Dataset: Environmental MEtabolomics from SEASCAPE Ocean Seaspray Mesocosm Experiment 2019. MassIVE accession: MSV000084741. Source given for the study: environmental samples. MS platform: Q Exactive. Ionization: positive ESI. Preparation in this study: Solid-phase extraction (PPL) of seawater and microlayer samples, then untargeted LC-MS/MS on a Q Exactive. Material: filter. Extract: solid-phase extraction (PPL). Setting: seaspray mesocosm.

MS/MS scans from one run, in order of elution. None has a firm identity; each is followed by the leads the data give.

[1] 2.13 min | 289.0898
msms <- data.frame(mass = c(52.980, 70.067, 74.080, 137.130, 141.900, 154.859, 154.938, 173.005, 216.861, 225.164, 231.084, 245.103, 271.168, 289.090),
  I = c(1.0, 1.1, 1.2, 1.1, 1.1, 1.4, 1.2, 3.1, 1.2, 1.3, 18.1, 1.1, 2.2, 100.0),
  annotation = c(NA, NA, NA, NA, NA, NA, NA, "C4H6NaO6+ (loss of C6H12O2)", NA, NA, "C8H16NaO6+ (loss of C2H2O2)", NA, NA, "C10H18NaO8+ (precursor)"))
Tentative composition C10H18NaO8+. (p = 0.53)

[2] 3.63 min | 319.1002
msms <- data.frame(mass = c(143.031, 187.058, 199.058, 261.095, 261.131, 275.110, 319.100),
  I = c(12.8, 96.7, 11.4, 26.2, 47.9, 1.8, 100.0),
  annotation = c("C4H8NaO4+ (loss of C7H12O5)", "C6H12NaO5+ (loss of C5H8O4)", "C7H12NaO5+ (loss of C4H8O4)", "C9H18NaO7+ (loss of C2H2O2)", NA, NA, "C11H20NaO9+ (precursor)"))
Tentative composition C11H20NaO9+. (p = 0.66).
Structure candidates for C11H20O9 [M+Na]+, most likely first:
COC1OC(COC2OC(CO)C(O)C2O)C(O)C1O (0.11)
COC1OC(CO)C(OC2OC(CO)C(O)C2O)C1O (0.04)
something else (0.85)

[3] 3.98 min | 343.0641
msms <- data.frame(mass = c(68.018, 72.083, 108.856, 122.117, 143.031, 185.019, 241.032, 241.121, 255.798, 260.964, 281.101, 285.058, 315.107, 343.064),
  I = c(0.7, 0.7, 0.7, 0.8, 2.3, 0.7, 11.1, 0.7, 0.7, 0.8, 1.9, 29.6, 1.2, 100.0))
Formula candidates: C12H16NaO10+ (53% of fragment height). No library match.

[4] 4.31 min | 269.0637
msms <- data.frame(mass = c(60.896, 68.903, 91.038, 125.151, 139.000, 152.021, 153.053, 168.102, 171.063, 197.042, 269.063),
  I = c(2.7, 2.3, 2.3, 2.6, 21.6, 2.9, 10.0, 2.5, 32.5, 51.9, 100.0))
Formula candidates: C10H14NaO7+ (73% of fragment height). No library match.

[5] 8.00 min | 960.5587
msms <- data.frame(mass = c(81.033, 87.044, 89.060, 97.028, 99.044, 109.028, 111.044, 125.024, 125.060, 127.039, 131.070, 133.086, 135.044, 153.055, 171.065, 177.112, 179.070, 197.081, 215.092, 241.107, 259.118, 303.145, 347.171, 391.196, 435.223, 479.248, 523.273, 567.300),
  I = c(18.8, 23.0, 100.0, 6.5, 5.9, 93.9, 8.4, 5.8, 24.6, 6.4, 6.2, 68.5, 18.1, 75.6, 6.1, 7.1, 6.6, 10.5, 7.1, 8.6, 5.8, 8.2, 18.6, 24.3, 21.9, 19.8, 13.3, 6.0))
Fragments with one fitting formula: 153.055 C8H9O3+, 133.086 C6H13O3+, 131.070 C6H11O3+, 127.039 C6H7O3+, 125.060 C7H9O2+, 125.024 C6H5O3+, 111.044 C6H7O2+, 109.028 C6H5O2+, 99.044 C5H7O2+, 97.028 C5H5O2+, 89.060 C4H9O2+, 87.044 C4H7O2+, 81.033 C5H5O+. Commonly read as 133.086 (polyethylene glycol unit), 89.060 (polyethylene glycol unit), though other structures fit. No formula scored well. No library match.

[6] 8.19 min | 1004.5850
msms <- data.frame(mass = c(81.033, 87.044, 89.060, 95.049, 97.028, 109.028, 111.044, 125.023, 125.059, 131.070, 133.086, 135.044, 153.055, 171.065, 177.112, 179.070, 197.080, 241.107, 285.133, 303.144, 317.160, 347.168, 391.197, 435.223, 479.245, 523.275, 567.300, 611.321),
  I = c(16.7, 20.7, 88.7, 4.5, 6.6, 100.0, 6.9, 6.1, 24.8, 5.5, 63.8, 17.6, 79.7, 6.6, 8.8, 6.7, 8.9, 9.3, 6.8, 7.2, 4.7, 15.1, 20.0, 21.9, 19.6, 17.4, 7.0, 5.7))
Fragments with one fitting formula: 171.065 C8H11O4+, 153.055 C8H9O3+, 133.086 C6H13O3+, 125.059 C7H9O2+, 125.023 C6H5O3+, 111.044 C6H7O2+, 109.028 C6H5O2+, 97.028 C5H5O2+, 89.060 C4H9O2+, 87.044 C4H7O2+, 81.033 C5H5O+. Commonly read as 133.086 (polyethylene glycol unit), 89.060 (polyethylene glycol unit), though other structures fit. No formula scored well. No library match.

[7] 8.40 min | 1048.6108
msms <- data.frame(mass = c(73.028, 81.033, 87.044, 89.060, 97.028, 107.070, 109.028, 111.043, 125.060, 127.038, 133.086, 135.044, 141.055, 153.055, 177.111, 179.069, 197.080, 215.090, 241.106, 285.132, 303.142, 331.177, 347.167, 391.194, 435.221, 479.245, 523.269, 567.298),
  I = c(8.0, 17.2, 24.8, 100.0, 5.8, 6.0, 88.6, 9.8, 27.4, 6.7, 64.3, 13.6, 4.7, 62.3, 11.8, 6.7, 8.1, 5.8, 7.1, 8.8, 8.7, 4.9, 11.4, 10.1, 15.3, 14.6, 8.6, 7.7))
Fragments with one fitting formula: 153.055 C8H9O3+, 133.086 C6H13O3+, 125.060 C7H9O2+, 109.028 C6H5O2+, 89.060 C4H9O2+, 87.044 C4H7O2+, 81.033 C5H5O+. Commonly read as 133.086 (polyethylene glycol unit), 89.060 (polyethylene glycol unit), though other structures fit. No formula scored well. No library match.

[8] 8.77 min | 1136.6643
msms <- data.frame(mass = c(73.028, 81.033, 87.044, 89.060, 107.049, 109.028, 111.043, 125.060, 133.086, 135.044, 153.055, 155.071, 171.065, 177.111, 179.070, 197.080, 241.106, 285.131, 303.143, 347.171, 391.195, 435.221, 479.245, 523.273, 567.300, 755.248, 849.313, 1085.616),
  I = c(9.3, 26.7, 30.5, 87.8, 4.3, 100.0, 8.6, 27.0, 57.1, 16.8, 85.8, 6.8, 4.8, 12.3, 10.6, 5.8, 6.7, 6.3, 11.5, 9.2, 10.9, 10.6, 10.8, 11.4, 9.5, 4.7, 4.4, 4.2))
Fragments with one fitting formula: 153.055 C8H9O3+, 133.086 C6H13O3+, 125.060 C7H9O2+, 109.028 C6H5O2+, 89.060 C4H9O2+, 87.044 C4H7O2+, 81.033 C5H5O+, 73.028 C3H5O2+. Commonly read as 133.086 (polyethylene glycol unit), 89.060 (polyethylene glycol unit), though other structures fit. No formula scored well. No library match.

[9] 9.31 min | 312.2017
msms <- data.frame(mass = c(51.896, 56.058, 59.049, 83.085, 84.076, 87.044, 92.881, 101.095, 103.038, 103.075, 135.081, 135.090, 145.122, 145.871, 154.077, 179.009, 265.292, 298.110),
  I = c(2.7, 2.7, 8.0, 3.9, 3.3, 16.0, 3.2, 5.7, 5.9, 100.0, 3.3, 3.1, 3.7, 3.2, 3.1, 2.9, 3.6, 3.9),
  annotation = c(NA, NA, "C3H7O+", NA, NA, "C4H7O2+", NA, "C6H13O+", "C4H7O3+", "C5H11O2+", NA, NA, NA, NA, NA, NA, NA, NA))
Likely formula C13H26O7 ([M+NH4]+, ion C13H30NO7+). This ion alone may not settle the call. (p = 0.73)

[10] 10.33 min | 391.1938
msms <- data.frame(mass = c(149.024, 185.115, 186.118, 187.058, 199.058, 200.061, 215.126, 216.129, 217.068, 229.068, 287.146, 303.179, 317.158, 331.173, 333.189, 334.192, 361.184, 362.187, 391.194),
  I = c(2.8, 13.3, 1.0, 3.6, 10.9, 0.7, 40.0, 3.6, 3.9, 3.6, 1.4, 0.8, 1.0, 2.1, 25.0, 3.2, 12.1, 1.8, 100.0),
  annotation = c("C8H5O3+", "C8H18NaO3+", NA, "C6H12NaO5+", "C7H12NaO5+ (loss of C9H20O4)", NA, "C9H20NaO4+ (loss of C7H12O5)", NA, "C7H14NaO6+ (loss of C9H18O3)", "C8H14NaO6+ (loss of C8H18O3)", NA, NA, NA, "C14H28NaO7+ (loss of C2H4O2)", "C14H30NaO7+ (loss of C2H2O2)", NA, "C15H30NaO8+ (loss of CH2O)", NA, "C16H32NaO9+ (precursor)"))
Likely formula C16H32O9 ([M+Na]+, ion C16H32NaO9+). (p = 0.81)

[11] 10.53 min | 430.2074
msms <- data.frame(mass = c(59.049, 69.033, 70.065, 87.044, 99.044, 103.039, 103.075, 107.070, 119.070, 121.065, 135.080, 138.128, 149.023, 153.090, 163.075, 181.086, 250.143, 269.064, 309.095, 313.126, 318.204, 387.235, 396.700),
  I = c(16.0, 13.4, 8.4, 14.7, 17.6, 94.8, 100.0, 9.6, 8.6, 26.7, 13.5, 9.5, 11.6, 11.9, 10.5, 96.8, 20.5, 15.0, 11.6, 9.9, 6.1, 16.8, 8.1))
Mass differences fit C6H12O6 to 250.143. Formula candidates: C20H32NO9+ (77% of fragment height). Assuming C20H32NO9+: main product ions: 250.143 C14H20NO3+, 181.086 C10H13O3+, 163.075 C10H11O2+, 149.023 C8H5O3+, 135.080 C9H11O+, 121.065 C8H9O+, 119.070 C5H11O3+, 107.070 C4H11O3+, 103.075 C5H11O2+, 103.039 C4H7O3+, 99.044 C5H7O2+, 87.044 C4H7O2+, 69.033 C4H5O+, 59.049 C3H7O+. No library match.

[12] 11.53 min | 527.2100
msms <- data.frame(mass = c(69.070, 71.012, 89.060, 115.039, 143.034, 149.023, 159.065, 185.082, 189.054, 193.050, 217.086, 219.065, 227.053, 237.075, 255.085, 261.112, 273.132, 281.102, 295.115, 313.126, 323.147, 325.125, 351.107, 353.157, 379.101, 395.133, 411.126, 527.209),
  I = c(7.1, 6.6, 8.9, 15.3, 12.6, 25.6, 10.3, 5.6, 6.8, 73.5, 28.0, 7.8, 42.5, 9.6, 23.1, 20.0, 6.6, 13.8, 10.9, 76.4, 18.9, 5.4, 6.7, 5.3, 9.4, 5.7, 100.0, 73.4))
Fragments with one fitting formula: 143.034 C6H7O4+, 115.039 C5H7O3+, 89.060 C4H9O2+, 71.012 C3H3O2+, 69.070 C5H9+. Formula candidates: C23H36NaO12+ (97% of fragment height); C29H35O7S+ (97% of fragment height). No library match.

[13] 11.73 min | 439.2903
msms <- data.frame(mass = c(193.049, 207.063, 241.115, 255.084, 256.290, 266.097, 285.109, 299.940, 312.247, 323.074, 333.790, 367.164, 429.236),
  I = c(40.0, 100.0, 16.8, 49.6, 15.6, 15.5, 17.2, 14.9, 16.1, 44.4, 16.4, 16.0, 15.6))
The ion is C21H43O9+. A better scan would help confirm this.

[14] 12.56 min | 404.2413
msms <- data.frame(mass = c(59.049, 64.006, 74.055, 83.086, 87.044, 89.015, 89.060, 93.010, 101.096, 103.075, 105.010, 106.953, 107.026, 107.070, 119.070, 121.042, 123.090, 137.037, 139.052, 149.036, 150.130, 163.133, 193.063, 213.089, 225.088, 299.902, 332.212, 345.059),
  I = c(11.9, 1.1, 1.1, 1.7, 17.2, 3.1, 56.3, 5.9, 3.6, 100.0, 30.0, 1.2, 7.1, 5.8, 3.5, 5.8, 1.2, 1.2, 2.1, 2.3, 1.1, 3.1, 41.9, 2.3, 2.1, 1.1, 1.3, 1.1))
Fragments with one fitting formula: 107.070 C4H11O3+, 103.075 C5H11O2+, 89.060 C4H9O2+, 87.044 C4H7O2+, 59.049 C3H7O+. Commonly read as 89.060 (polyethylene glycol unit), though other structures fit. No formula scored well. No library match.

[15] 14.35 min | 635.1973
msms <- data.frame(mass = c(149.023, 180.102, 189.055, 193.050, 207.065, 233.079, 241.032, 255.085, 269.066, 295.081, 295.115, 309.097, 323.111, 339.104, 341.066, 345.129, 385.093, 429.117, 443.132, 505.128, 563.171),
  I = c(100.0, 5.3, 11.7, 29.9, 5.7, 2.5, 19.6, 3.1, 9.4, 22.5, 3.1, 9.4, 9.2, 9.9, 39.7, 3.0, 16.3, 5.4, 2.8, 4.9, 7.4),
  annotation = c("C8H5O3+", NA, "C11H9O3+", "C10H9O4+", "C11H11O4+", NA, NA, NA, "C12H13O7+", "C14H15O7+", NA, "C15H17O7+", NA, NA, "C18H13O7+", NA, "C20H17O8+", "C22H21O9+", NA, NA, NA))
Tentative composition C30H35O15+. (p = 0.73)
